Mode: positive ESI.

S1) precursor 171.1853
72.0814 : 8 C4H10N+ loss of C6H13N
86.0968 : 4 C5H12N+ loss of C5H11N
89.0713 : 4
100.1124 : 100 C6H14N+ loss of C4H9N
101.1157 : 6
113.1075 : 15 C6H13N2+ loss of C4H10
128.1433 : 8 C8H18N+ loss of C2H5N
142.1463 : 56
143.1494 : 6
171.1853 : 13 precursor
ID: Ion C10H23N2+, likely [M+H]+ of C10H22N2; structure open. Confidence 0.89. It comes off at 248 s.
Structure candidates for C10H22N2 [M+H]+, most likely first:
0.17 N,N,N',N'-tetraethylethene-1,2-diamine, CCN(C=CN(CC)CC)CC
0.83 not listed

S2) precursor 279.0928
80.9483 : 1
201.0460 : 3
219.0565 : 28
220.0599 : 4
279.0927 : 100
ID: Tentative composition C18H16OP+. It comes off at 249 s.

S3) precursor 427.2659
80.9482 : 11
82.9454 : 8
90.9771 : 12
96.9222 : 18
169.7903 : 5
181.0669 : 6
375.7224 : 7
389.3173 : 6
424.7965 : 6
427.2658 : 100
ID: Composition C21H40NaO7+; not identified further. This ion alone may not settle the call. It comes off at 250 s.

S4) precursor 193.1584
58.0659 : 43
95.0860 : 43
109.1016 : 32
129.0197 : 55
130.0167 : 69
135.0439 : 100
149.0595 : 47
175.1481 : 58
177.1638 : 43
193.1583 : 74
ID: Composition C13H21O+; not identified further. May be an in-source fragment. It comes off at 252 s.

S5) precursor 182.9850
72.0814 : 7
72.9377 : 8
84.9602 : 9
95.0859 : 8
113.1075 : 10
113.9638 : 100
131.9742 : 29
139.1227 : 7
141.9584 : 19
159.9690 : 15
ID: Likely inorganic or metal-containing ion. Confidence 0.80. It comes off at 252 s.

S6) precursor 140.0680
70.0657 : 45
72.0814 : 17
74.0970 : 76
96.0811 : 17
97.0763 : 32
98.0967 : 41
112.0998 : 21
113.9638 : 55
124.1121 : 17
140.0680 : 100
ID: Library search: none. Formula: undetermined. Small ions: 72.0814 C4H10N+, 70.0657 C4H8N+. Commonly read as 70.0657 (proline immonium), though other structures fit. It comes off at 252 s.

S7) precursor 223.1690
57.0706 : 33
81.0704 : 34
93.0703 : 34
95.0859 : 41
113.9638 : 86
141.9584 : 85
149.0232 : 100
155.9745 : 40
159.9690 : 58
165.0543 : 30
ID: Ion C14H23O2+, likely [M+H]+ of C14H22O2; structure open. Some main peaks are unassigned, so the spectrum may be mixed. It comes off at 253 s.

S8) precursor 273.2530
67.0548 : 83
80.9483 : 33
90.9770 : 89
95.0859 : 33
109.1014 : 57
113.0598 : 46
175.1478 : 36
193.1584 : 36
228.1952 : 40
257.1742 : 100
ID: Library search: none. Formula: undetermined. Precursor loses C2H7N to 228.1952. Small ions: 67.0548 C5H7+. It comes off at 255 s.

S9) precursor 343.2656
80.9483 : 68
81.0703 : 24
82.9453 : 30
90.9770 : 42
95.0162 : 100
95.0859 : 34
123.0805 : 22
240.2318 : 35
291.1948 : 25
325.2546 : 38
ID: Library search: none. Formula: undetermined. Small ions: 123.0805 C8H11O+, 95.0859 C7H11+, 81.0703 C6H9+. It comes off at 256 s.

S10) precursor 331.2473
80.9483 : 52
81.0704 : 35 C6H9+
95.0857 : 67 C7H11+
113.0962 : 38 C7H13O+
121.1012 : 43 C9H13+
128.9534 : 46
139.1117 : 33 C9H15O+
149.0596 : 34 C9H9O2+
277.2159 : 72 C18H29O2+ loss of 3 H2O
295.2260 : 100
ID: Ion C18H35O5+, likely [M+H]+ of C18H34O5; structure open. Confidence 0.96. It comes off at 257 s.

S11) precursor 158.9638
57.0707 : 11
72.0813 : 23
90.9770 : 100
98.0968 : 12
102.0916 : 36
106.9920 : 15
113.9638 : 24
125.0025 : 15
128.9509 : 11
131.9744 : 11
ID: Likely inorganic or metal-containing ion. A better scan would help confirm this. Confidence 0.78. It comes off at 258 s.

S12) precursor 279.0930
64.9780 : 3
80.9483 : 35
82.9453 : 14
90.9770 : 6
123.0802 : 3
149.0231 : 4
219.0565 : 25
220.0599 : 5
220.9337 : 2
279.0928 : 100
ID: Tentative composition C18H16OP+. It comes off at 259 s.

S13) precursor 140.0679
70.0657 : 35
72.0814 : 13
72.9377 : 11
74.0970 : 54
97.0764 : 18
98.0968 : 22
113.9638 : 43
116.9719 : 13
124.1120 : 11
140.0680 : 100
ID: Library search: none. Formula: undetermined. Small ions: 72.0814 C4H10N+, 70.0657 C4H8N+. Commonly read as 70.0657 (proline immonium), though other structures fit. It comes off at 263 s.

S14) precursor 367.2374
59.0499 : 16 C3H7O+
80.9484 : 11
90.9772 : 11
96.9221 : 34
123.0802 : 8 C8H11O+
254.1046 : 96 C15H14N2O2+•
255.1087 : 21
267.1116 : 15
352.2132 : 16
367.2372 : 100 precursor
ID: Tentative composition C23H31N2O2+. Confidence 0.73. It comes off at 264 s.

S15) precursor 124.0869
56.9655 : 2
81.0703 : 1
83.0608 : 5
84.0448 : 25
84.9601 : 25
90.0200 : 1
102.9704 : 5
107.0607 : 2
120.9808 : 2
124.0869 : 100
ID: Tentative composition C6H10N3+. This spectrum alone may not be enough to confirm it. It comes off at 265 s.

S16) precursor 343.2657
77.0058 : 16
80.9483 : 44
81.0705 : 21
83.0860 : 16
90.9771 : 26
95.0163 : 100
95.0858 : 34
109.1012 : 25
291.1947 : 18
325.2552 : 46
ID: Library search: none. Formula: undetermined. Precursor loses H2O to 325.2552. Small ions: 109.1012 C8H13+, 95.0858 C7H11+, 83.0860 C6H11+, 81.0705 C6H9+. It comes off at 267 s.

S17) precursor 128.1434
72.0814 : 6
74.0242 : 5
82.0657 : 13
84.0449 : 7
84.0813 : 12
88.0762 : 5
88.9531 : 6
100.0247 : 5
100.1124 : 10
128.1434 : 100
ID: Tentative composition C8H18N+. It comes off at 269 s.

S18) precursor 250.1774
69.0705 : 8 C5H9+
80.9483 : 48
81.0704 : 12 C6H9+
83.0859 : 8 C6H11+
123.1170 : 10 C9H15+
133.1014 : 8 C10H13+
167.1065 : 8 C10H15O2+ loss of C3H10NNa
173.1323 : 8 C13H17+ loss of H8NNaO2
209.1532 : 12 C13H21O2+ loss of H4NNa
250.1774 : 100 precursor
ID: Composition C13H25NNaO2+; not identified further. This ion alone may not settle the call. Confidence 0.97. It comes off at 269 s.

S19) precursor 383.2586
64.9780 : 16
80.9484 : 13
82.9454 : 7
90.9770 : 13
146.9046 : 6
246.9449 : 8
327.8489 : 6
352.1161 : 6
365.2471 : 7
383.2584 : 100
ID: Tentative composition C25H35O3+. A better scan would help confirm this. It comes off at 273 s.

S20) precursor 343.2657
67.0549 : 20 C5H7+
69.0706 : 16 C5H9+
77.0059 : 29 C2H5OS+
80.9484 : 36
81.0704 : 27 C6H9+
90.9770 : 27
95.0163 : 100 C2H7O2S+
95.0859 : 25 C7H11+
109.1016 : 17 C8H13+
325.2553 : 43
ID: Ion C20H39O2S+, likely [M+H]+ of C20H38O2S; structure open. A better scan would help confirm this. Confidence 0.71. It comes off at 278 s.
Structure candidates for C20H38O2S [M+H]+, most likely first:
0.11 CCCCCC=CCC=CCCCCCCCCS(=O)CCO (in silico)
0.89 not listed

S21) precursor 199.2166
62.9824 : 8
69.0705 : 10 C5H9+
74.0970 : 7 C4H12N+
90.9770 : 8
128.1434 : 100 C8H18N+ loss of C4H9N
131.9744 : 8
141.1384 : 63 C8H17N2+ loss of C4H10
170.1775 : 83
171.1808 : 10
199.2168 : 8 precursor
ID: Tentative composition C12H27N2+. This spectrum alone may not be enough to confirm it. Confidence 0.65. It comes off at 278 s.

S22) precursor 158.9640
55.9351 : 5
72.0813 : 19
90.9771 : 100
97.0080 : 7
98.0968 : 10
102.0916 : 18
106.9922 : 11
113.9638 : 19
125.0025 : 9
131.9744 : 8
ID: Likely inorganic or metal-containing ion. A better scan would help confirm this. Confidence 0.78. It comes off at 279 s.

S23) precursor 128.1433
55.0550 : 4 C4H7+ loss of C4H11N
69.0704 : 14 C5H9+ loss of C3H9N
72.0813 : 15 C4H10N+ loss of C4H8
82.0656 : 9
84.0449 : 5
84.0812 : 7 C5H10N+ loss of C3H8
100.0246 : 7
100.1124 : 12 C6H14N+ loss of C2H4
105.0035 : 5
128.1433 : 100 precursor
ID: Tentative composition C8H18N+. Confidence 0.66. It comes off at 280 s.

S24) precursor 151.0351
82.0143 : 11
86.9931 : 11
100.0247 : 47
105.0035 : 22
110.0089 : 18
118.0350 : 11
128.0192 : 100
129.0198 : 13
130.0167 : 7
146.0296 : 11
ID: Likely magnesium adduct ion: MgC5H7N2O2+. Confidence 0.79. It comes off at 281 s.

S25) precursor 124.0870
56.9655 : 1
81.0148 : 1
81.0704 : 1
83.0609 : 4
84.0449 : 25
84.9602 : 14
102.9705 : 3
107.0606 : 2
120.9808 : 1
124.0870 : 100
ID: Tentative composition C6H10N3+. It comes off at 287 s.

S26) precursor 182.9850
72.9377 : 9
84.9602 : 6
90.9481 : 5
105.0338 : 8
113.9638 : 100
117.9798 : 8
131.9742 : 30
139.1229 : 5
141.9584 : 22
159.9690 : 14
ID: Likely inorganic or metal-containing ion. Confidence 0.80. It comes off at 289 s.

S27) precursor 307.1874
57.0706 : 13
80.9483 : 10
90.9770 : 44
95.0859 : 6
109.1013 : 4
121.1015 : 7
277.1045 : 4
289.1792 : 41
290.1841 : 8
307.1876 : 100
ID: Tentative composition C16H28NaO4+. It comes off at 289 s.

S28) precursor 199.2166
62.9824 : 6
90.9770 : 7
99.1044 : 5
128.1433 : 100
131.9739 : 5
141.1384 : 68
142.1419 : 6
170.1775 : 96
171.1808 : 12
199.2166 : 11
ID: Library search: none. Ranked ion formulas (unconfirmed): C12H27N2+ (score 0.85, explains 61%). The first would be C12H26N2 as [M+H]+. If C12H27N2+: fragment formulas: 141.1384 C8H17N2+, 128.1433 C8H18N+. It comes off at 289 s.

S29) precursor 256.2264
57.0706 : 29 C4H9+
62.0607 : 23
69.0705 : 26 C5H9+
80.9484 : 23
81.0704 : 20 C6H9+
95.0859 : 42 C7H11+
97.1015 : 23 C7H13+
109.1013 : 27 C8H13+
240.0962 : 100
240.2680 : 19
ID: Composition C15H30NO2+; not identified further. Confidence 0.93. It comes off at 290 s.

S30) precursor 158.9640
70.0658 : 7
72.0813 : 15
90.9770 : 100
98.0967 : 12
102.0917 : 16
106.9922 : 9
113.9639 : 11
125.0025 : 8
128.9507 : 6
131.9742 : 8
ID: Likely inorganic or metal-containing ion. A better scan would help confirm this. Confidence 0.78. It comes off at 290 s.

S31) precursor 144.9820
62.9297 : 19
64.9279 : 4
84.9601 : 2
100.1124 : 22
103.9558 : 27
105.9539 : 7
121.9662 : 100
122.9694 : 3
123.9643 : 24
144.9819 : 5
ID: Likely inorganic or metal-containing ion. Confidence 0.80. It comes off at 291 s.

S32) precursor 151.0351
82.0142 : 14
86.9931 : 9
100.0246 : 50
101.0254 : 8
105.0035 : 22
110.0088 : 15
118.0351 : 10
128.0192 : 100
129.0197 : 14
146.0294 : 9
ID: Likely magnesium adduct ion: MgC5H7N2O2+. Confidence 0.79. It comes off at 292 s.

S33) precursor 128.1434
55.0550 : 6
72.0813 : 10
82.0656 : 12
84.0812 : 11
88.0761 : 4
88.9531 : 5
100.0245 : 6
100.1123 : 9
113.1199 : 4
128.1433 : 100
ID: Tentative composition C8H18N+. It comes off at 292 s.

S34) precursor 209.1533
57.0706 : 14 C4H9+
80.9483 : 16
82.9453 : 7
84.9601 : 7
109.1013 : 10 C8H13+
139.1229 : 8
146.0296 : 12
155.1064 : 15 C9H15O2+ loss of C4H6
167.1539 : 9
209.1533 : 100 precursor
ID: Composition C13H21O2+; not identified further. Confidence 0.94. It comes off at 292 s.

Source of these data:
Instrument: Q Exactive
Study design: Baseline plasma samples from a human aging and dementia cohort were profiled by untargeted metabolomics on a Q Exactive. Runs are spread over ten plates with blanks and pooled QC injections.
Run type: blank
Study: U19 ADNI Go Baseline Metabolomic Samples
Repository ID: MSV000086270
